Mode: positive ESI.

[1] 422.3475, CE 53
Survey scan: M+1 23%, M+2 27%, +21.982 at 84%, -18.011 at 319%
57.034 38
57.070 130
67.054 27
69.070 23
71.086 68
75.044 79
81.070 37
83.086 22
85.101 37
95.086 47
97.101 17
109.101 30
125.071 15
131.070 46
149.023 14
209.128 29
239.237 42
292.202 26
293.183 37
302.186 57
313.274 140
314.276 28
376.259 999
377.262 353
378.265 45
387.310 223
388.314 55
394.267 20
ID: The ion is C22H48NO6+. Much of the strong signal is not assigned to this ion. Retention time: 206 s.

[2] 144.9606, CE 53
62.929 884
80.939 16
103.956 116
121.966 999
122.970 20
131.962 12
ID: Likely inorganic or metal-containing ion. The spectrum may be mixed. Retention time: 213 s.

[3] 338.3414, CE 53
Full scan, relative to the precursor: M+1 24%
55.054 111 C4H7+
57.070 230 C4H9+
67.054 167 C5H7+
69.070 458 C5H9+
71.086 205 C5H11+
79.054 90 C6H7+
81.070 259 C6H9+
83.086 387 C6H11+
85.101 108 C6H13+
93.070 107 C7H9+
95.086 228 C7H11+
97.065 107 C6H9O+
97.101 428 C7H13+
100.076 135 C5H10NO+
107.086 100 C8H11+
109.101 172 C8H13+
111.081 114 C7H11O+
111.117 156 C8H15+
114.091 132 C6H12NO+
121.101 133 C9H13+
123.117 77 C9H15+
128.107 87 C7H14NO+
135.117 139 C10H15+
149.133 112 C11H17+
303.305 194 C22H39+ loss of H2O + NH3
321.315 310 C22H41O+ loss of NH3
322.318 87
338.342 999 C22H44NO+ (precursor)
ID: C22H44NO+; most likely C22H43NO as [M+H]+. No structure assigned. Likely class: Fatty Acyls. Retention time: 201 s.

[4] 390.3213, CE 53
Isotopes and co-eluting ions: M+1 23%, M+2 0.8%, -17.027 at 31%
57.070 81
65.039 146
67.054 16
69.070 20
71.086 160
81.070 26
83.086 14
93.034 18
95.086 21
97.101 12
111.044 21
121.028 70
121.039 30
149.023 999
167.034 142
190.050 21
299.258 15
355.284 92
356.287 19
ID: C21H44NO5+; most likely C21H40O5 as [M+NH4]+. No structure assigned. Retention time: 202 s.

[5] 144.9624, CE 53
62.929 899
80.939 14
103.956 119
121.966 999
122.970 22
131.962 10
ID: Likely inorganic or metal-containing ion. The spectrum may be mixed. Retention time: 204 s.

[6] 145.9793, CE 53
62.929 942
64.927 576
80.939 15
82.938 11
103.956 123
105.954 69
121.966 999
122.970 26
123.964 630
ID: Likely inorganic or metal-containing ion. The spectrum may be mixed. Retention time: 204 s.

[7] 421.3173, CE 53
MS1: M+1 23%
57.033 20
57.070 83 C4H9+
67.054 14
71.086 34
75.044 35
81.070 24
83.085 13
85.101 23
94.064 11
95.086 27
97.101 11
109.102 15
129.018 29
131.070 22
157.013 13
185.081 12
209.128 18
239.237 22
292.201 23
293.184 41
302.186 56
303.190 11
313.274 78 C19H37O3+
376.259 999 C21H34N3O3+ loss of C2H7N
377.262 213
387.310 146
394.269 20
421.317 84 C23H41N4O3+ (precursor)
ID: Best ion formula, uncertain: C23H41N4O3+. Retention time: 210 s.

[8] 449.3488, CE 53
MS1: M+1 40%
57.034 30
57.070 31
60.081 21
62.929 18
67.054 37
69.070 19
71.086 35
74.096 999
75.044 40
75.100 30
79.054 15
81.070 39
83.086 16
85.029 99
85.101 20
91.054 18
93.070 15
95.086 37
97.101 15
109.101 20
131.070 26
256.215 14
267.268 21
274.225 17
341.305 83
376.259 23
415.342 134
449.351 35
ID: Candidate ion formulas, none certain: C25H45N4O3+ (85% of fragment height). Top candidate: [M+H]+ of C25H44N4O3. Under C25H45N4O3+: fragments: 341.305 C21H41O3+, 85.029 C4H5O2+, 75.044 C3H7O2+, 74.096 C4H12N+. Retention time: 211 s.

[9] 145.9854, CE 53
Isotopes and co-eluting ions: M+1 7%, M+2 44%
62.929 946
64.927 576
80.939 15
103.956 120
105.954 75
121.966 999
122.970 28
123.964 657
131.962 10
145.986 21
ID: Likely inorganic or metal-containing ion. Retention time: 200 s.

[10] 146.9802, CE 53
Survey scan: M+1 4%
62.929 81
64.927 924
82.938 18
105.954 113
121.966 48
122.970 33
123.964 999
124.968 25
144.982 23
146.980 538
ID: Likely inorganic or metal-containing ion. Retention time: 200 s.

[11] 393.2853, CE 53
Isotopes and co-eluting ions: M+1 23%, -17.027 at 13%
57.070 85 C4H9+
65.039 11
94.064 12
107.061 13
125.071 12
149.023 46 C8H5O3+
150.027 30
209.129 21
292.201 26
293.184 40
302.186 68
303.189 11
358.247 11
376.259 999 C21H34N3O3+ loss of NH3
377.262 238
ID: [M+NH4]+ of C21H33N3O3; best candidate, uncertain: CC(C)(C)C(=O)Nc1cc(NC(=O)C(C)(C)C)cc(NC(=O)C(C)(C)C)c1. Likely class: Benzene and substituted derivatives. Retention time: 205 s.
Chance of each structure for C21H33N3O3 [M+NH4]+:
  CC(C)(C)C(=O)Nc1cc(NC(=O)C(C)(C)C)cc(NC(=O)C(C)(C)C)c1: 0.65
  N-[3,5-bis(2-methylbutanoylamino)phenyl]-2-methylbutanamide, CCC(C)C(=O)Nc1cc(NC(=O)C(C)CC)cc(NC(=O)C(C)CC)c1: 0.05
  none of these: 0.30

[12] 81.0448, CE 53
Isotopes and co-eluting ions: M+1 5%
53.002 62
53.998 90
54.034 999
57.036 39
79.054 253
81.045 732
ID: Mass differences fit HCN to 54.034. By mass alone: 54.034 C3H4N+. Candidate ion formulas, none certain: C4H5N2+ (44% of fragment height). Top candidate: [M+H]+ of C4H4N2. Retention time: 216 s.

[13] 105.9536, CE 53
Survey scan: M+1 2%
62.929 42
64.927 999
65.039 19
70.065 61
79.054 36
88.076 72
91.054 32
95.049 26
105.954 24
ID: Likely inorganic or metal-containing ion. Retention time: 204 s.

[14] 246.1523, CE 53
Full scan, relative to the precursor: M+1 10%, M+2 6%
55.054 86 C4H7+
57.070 136 C4H9+
58.995 456 C2H3S+
67.054 216 C5H7+
69.070 186 C5H9+
71.086 137 C5H11+
76.022 75 C2H6NS+
79.054 87 C6H7+
81.070 308 C6H9+
83.086 109 C6H11+
85.101 106 C6H13+
86.990 76 C3H3OS+
87.026 185 C4H7S+
89.060 221
91.054 174 C7H7+
93.070 64 C7H9+
95.086 114 C7H11+
101.042 82 C5H9S+
105.070 60 C8H9+
107.070 227
111.044 138 C6H7O2+
123.117 66 C9H15+
142.159 402 C9H20N+
187.148 63
189.164 62
200.147 155 C11H22NS+ loss of CH2O2
229.125 400 C12H21O2S+ loss of NH3
246.152 999 C12H24NO2S+ (precursor)
ID: [M+H]+ of C12H23NO2S, probably 2-octyl-1,3-thiazolidine-4-carboxylic acid, CCCCCCCCC1NC(C(=O)O)CS1. Likely class: Carboxylic acids and derivatives. Retention time: 209 s.
Chance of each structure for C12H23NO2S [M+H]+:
  2-octyl-1,3-thiazolidine-4-carboxylic acid, CCCCCCCCC1NC(C(=O)O)CS1: 0.70
  none of these: 0.30

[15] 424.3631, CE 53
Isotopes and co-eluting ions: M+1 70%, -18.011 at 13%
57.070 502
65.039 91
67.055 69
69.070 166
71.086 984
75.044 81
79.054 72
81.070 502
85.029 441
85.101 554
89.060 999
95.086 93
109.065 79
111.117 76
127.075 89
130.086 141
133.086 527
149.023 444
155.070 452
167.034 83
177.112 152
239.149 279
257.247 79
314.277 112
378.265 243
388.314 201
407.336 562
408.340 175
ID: Mass differences fit NH3 to 407.336. By mass alone: 155.070 C8H11O3+, 133.086 C6H13O3+, 130.086 C6H12NO2+, 127.075 C7H11O2+, 111.117 C8H15+, 109.065 C7H9O+, 95.086 C7H11+, 89.060 C4H9O2+, 85.101 C6H13+, 85.029 C4H5O2+, 81.070 C6H9+, 79.054 C6H7+, 75.044 C3H7O2+, 71.086 C5H11+, 69.070 C5H9+, 67.055 C5H7+, 65.039 C5H5+, 57.070 C4H9+. Possible markers: 133.086 (polyethylene glycol unit), 89.060 (polyethylene glycol unit). Retention time: 202 s.

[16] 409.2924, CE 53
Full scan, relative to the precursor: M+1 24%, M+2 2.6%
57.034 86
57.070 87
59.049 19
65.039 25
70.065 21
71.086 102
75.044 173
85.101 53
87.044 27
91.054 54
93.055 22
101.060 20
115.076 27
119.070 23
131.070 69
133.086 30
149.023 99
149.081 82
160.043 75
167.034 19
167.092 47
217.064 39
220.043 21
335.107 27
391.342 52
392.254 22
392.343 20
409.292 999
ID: By mass alone: 167.092 C6H15O5+, 149.081 C6H13O4+, 133.086 C6H13O3+, 131.070 C6H11O3+, 119.070 C5H11O3+, 115.076 C6H11O2+, 101.060 C5H9O2+, 93.055 C3H9O3+, 91.054 C7H7+, 87.044 C4H7O2+, 85.101 C6H13+, 75.044 C3H7O2+, 71.086 C5H11+, 70.065 C4H8N+, 65.039 C5H5+, 59.049 C3H7O+, 57.070 C4H9+, 57.034 C3H5O+. Possible markers: 133.086 (polyethylene glycol unit), 91.054 (benzyl or tropylium). Retention time: 206 s.

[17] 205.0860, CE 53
53.002 14
55.054 19
57.070 113 C4H9+
62.929 93
65.039 159 C5H5+
67.054 14
69.070 21
79.054 33
81.070 22
83.049 112 C5H7O+
91.054 33
92.058 13
93.070 19
103.956 22
105.070 16
106.086 15
107.086 102 C8H11+ loss of C4H2O3
109.101 13
120.958 17
121.029 30
121.040 17
121.966 73
135.117 21
144.982 190
149.023 999 C8H5O3+ loss of C4H8
149.132 25
150.027 85
190.051 43
ID: Best ion formula, uncertain: C12H13O3+. This spectrum alone may not be enough to confirm it. Retention time: 208 s.

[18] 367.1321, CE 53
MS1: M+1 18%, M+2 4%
65.039 45 C5H5+
70.065 145 C4H8N+
72.081 21
87.026 88 C4H7S+
90.055 194 C3H8NO2+
91.054 493 C7H7+
92.058 30
103.054 18
114.037 201 C5H8NS+
116.071 85 C5H10NO2+
134.018 20
160.043 999 C6H10NO2S+
161.046 58
172.043 23
176.071 43 C10H10NO2+
200.038 19
203.082 40 C11H11N2O2+
208.097 97 C11H14NO3+
217.064 270
218.048 25
218.065 22
220.043 179 C11H10NO2S+
232.064 37
234.058 34
317.095 20
335.106 177 C16H19N2O4S+ loss of CH4O
336.109 30
367.132 139 C17H23N2O5S+ (precursor)
ID: [M+H]+ of C17H22N2O5S; best candidate, uncertain: COC(=O)C(NC(=O)Cc1ccccc1)C1NC(C(=O)O)C(C)(C)S1. Retention time: 214 s.
Chance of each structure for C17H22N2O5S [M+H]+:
  COC(=O)C(NC(=O)Cc1ccccc1)C1NC(C(=O)O)C(C)(C)S1: 0.70
  none of these: 0.30

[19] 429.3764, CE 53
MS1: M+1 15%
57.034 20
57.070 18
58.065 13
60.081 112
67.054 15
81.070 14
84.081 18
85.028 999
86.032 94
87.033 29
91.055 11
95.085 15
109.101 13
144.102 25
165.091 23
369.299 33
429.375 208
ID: By mass alone: 85.028 C4H5O2+, 60.081 C3H10N+. Possible markers: 85.028 (the acylcarnitine marker). Retention time: 215 s.

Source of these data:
MS platform: Thermo Q Exactive Orbitrap
Method: MS/MS positive mode
Run type: pooled QC
Sample metadata: chromatography: HILIC; SeQuant ZIC-pHILIC (150 x 4.2 mm, 5 um); material: Cultured cells
Study: Chemoresistant Cancer Cell Lines are Characterized by Migratory, Amino Acid Metabolism, Protein Catabolism and IFN1 Signalling Perturbations
Repository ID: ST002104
